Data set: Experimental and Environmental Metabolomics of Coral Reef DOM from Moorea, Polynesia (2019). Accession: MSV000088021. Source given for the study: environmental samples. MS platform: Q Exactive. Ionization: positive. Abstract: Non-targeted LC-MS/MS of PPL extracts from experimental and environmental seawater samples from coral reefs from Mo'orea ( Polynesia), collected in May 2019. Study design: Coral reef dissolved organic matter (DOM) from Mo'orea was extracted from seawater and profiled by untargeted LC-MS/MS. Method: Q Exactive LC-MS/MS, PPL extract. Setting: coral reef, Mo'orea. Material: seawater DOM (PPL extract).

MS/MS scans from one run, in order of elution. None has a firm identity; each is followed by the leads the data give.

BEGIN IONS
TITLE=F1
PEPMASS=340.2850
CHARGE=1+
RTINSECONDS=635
295.210 999
140.107 853 C8H14NO+
158.118 809 C8H16NO2+
95.086 370 C7H11+
97.101 124 C7H13+
81.070 98 C6H9+
298.217 86
154.123 75 C9H16NO+
109.101 64 C8H13+
123.081 58 C8H11O+
END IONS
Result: C20H38NO3+; most likely C20H37NO3 as [M+H]+. No structure assigned.

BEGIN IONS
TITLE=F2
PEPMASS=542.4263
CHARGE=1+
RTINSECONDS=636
89.060 999 C4H9O2+
133.086 308 C6H13O3+
85.101 299 C6H13+
229.217 161 C14H29O2+
131.107 145 C7H15O2+
239.149 79 C10H23O6+
87.044 74 C4H7O2+
177.112 67 C8H17O4+
273.243 59 C16H33O3+
83.086 48 C6H11+
END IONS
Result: [M+NH4]+ of C27H56O9; a weak lead is CCCCCCCCCCCOCCOCCOCCOCCOCCOCCOCCOCCO or something close to it. Likely class: Organooxygen compounds.

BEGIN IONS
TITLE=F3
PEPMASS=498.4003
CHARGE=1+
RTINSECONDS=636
89.060 999 C4H9O2+
85.101 514 C6H13+
133.086 218 C6H13O3+
229.216 180 C14H29O2+
273.243 152 C16H33O3+
131.107 117 C7H15O2+
177.112 94 C8H17O4+
87.044 87 C4H7O2+
117.091 81 C6H13O2+
481.374 79 C25H53O8+ loss of NH3
END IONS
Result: [M+NH4]+ of C25H52O8; a weak lead is CCCCCCCCCCCOCCOCCOCCOCCOCCOCCOCCO or something close to it. Likely class: Organooxygen compounds.

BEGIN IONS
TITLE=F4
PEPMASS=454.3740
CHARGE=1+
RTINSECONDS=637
89.060 999 C4H9O2+
85.101 773 C6H13+
133.086 254 C6H13O3+
273.243 227
229.216 170 C14H29O2+
437.348 149 C23H49O7+ loss of NH3
117.091 143 C6H13O2+
141.164 126 C10H21+
185.190 112 C12H25O+
87.044 95 C4H7O2+
END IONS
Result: [M+NH4]+ of C23H48O7; a weak lead is CCCCCCCCCCCOCCOCCOCCOCCOCCOCCO or something close to it. Likely class: Organooxygen compounds.

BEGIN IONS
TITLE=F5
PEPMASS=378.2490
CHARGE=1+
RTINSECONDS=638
129.018 999 C5H5O4+
185.081 652 C9H13O4+
143.070 177 C7H11O3+
111.044 169 C6H7O2+
297.206 163 C17H29O4+ loss of CH7NO3
161.081 162 C7H13O4+
259.154 138 C13H23O5+
115.075 95 C6H11O2+
157.013 75 C6H5O5+
129.055 66 C6H9O3+
END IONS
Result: Tentatively Tributyl citrate, CCCCOC(=O)CC(O)(CC(=O)OCCCC)C(=O)OCCCC (C18H32O7, [M+NH4]+). Likely class: Carboxylic acids and derivatives.
Candidates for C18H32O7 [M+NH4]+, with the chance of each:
Tributyl citrate, CCCCOC(=O)CC(O)(CC(=O)OCCCC)C(=O)OCCCC (0.60)
tris(2-methylpropyl) 2-hydroxypropane-1,2,3-tricarboxylate, CC(C)COC(=O)CC(O)(CC(=O)OCC(C)C)C(=O)OCC(C)C (0.10)
CCCCOC(=O)CC(O)(CC(=O)OCC(C)C)C(=O)OCC(C)C (0.04)
other (0.26)

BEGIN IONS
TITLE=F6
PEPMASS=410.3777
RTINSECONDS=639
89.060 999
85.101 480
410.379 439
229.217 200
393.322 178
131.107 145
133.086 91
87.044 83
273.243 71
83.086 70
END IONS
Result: Tentative composition C27H49NNa+. Another ion of the same compound would help confirm this. Some main peaks are unassigned, so the spectrum may be mixed.

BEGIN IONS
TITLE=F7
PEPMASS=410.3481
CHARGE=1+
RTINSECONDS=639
89.060 999
85.101 498 C6H13+
229.217 193
393.322 184 C21H45O6+ loss of NH3
131.107 139 C7H15O2+
133.086 97
87.044 81 C4H7O2+
273.243 80
83.086 67 C6H11+
141.164 63 C10H21+
END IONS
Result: [M+NH4]+ of C21H44O6; a weak lead is 2-[2-[2-[2-(2-undecoxyethoxy)ethoxy]ethoxy]ethoxy]ethanol, CCCCCCCCCCCOCCOCCOCCOCCOCCO or something close to it. Likely class: Organooxygen compounds.

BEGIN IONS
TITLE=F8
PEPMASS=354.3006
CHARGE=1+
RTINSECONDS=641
172.133 999 C9H18NO2+
154.123 893 C9H16NO+
109.101 141 C8H13+
137.096 41 C9H13O+
END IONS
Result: [M+H]+ of C21H39NO3; a weak lead is 2-[1-[(dodecanoylamino)methyl]cyclohexyl]acetic acid, CCCCCCCCCCCC(=O)NCC1(CC(=O)O)CCCCC1 or something close to it.
Candidates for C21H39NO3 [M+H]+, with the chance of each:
2-[1-[(dodecanoylamino)methyl]cyclohexyl]acetic acid, CCCCCCCCCCCC(=O)NCC1(CC(=O)O)CCCCC1 (0.50)
other (0.50)
